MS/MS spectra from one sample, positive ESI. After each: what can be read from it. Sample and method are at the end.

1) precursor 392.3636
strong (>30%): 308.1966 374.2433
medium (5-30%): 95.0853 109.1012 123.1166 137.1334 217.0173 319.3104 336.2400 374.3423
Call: Best ion formula, uncertain: C24H46N3O+. This scan alone may not settle the call. Elutes at 26.5 min.

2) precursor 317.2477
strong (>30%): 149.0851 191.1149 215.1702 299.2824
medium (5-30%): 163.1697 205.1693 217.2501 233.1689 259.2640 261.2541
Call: Ion formula C21H33O2+; adduct and structure open. This scan alone may not settle the call. Some main peaks are unassigned, so the spectrum may be mixed. Elutes at 26.5 min.

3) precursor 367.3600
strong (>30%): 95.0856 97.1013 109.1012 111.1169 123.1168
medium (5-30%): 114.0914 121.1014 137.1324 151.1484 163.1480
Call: Fragments with one fitting formula: 163.1480 C12H19+, 151.1484 C11H19+, 137.1324 C10H17+, 123.1168 C9H15+, 121.1014 C9H13+, 111.1169 C8H15+, 109.1012 C8H13+, 97.1013 C7H13+, 95.0856 C7H11+. No confident formula. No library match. Elutes at 26.6 min.

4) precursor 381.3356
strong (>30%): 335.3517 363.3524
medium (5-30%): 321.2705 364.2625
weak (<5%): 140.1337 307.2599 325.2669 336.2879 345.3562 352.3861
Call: Ion formula C24H45O3+; adduct and structure open. This scan alone may not settle the call. Some main peaks are unassigned, so the spectrum may be mixed. Elutes at 26.7 min.

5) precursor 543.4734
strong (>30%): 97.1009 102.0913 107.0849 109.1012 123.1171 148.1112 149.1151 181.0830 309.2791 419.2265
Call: Fragments with one fitting formula: 148.1112 C10H14N+, 123.1171 C9H15+, 109.1012 C8H13+, 107.0849 C8H11+, 97.1009 C7H13+. Formula candidates: C31H63N2O5+ 0.18. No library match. Elutes at 26.7 min.

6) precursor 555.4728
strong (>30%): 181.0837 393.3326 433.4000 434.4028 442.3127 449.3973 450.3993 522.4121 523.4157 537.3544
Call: No confident formula. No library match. Elutes at 26.8 min.

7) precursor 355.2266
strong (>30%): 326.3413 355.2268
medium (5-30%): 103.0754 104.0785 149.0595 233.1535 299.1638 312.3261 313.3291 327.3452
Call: Best ion formula, uncertain: C23H31O3+. This scan alone may not settle the call. Elutes at 26.9 min.

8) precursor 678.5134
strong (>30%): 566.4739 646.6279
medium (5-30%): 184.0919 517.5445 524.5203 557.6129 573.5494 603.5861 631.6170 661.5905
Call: Likely inorganic or metal-containing ion. Elutes at 26.9 min.

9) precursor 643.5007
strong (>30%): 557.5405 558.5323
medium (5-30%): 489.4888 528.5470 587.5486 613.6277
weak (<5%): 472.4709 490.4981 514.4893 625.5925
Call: Likely inorganic or metal-containing ion. Elutes at 27.1 min.

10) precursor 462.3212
strong (>30%): 97.0648 [C6H9O+] 109.1011 [C8H13+] 123.1168 [C9H15+] 165.1274 [C11H17O+]
medium (5-30%): 111.0802 [C7H11O+] 137.1323 [C10H17+] 149.1326 [C11H17+] 167.1427 [C11H19O+] 183.1374 [C11H19O2+] 444.3828
Call: Best ion formula, uncertain: C27H44NO5+. Elutes at 27.1 min.

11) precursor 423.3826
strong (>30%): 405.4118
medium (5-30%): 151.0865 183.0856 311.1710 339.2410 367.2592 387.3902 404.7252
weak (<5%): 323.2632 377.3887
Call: Ion formula C27H51O3+; adduct and structure open. This scan alone may not settle the call. Some main peaks are unassigned, so the spectrum may be mixed. Elutes at 27.2 min.

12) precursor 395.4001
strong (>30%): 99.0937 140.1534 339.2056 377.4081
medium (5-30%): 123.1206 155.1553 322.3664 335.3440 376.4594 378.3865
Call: Best ion formula, uncertain: C25H51N2O+. This scan alone may not settle the call. Some main peaks are unassigned, so the spectrum may be mixed. Elutes at 27.2 min.

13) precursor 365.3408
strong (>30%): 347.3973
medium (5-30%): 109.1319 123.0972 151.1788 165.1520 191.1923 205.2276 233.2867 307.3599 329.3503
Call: Ion formula C24H45O2+; adduct and structure open. This scan alone may not settle the call. Some main peaks are unassigned, so the spectrum may be mixed. Elutes at 27.2 min.

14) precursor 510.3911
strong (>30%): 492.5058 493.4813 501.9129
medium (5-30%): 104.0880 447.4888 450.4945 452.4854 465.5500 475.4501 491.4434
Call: Best ion formula, uncertain: C26H57NO6P+. Some main peaks are unassigned, so the spectrum may be mixed. Elutes at 27.2 min.

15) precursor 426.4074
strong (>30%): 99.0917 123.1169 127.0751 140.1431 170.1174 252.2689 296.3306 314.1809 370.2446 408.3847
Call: Fragments with one fitting formula: 140.1431 C9H18N+, 123.1169 C9H15+, 99.0917 C5H11N2+. No confident formula. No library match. Elutes at 27.3 min.

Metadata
Sample origin: Homo sapiens
Instrument: LTQ Orbitrap Velos
Time: 36 h
Treatment: mock infection
Material: primary human airway epithelial cells
Method: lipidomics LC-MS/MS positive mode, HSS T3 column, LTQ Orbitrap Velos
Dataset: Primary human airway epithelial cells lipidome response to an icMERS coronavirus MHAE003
